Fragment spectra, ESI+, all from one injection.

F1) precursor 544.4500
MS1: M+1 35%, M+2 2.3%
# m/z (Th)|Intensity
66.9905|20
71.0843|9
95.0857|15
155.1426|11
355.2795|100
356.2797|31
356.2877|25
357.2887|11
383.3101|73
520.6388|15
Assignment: Candidate ion formulas, none certain: C31H62NO6+ (65% of fragment height). Observed at 21.6 min. Collision energy 15.

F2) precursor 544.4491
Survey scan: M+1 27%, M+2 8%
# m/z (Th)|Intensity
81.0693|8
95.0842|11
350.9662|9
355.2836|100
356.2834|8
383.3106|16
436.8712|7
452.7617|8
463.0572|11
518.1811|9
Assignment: Candidate ion formulas, none certain: C31H63NO4P+ (54% of fragment height). The first would be C31H62NO4P as [M+H]+. Under C31H63NO4P+: fragments: 95.0842 C7H11+, 81.0693 C6H9+. Observed at 21.5 min. Collision energy 15.

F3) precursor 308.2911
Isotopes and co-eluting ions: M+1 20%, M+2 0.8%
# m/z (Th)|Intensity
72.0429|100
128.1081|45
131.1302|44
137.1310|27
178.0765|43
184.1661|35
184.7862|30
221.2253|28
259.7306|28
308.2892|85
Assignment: Candidate ion formulas, none certain: C20H38NO+ (36% of fragment height). Observed at 21.7 min. Collision energy 15.

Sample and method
Acquired on: Waters SYNAPT G2-S
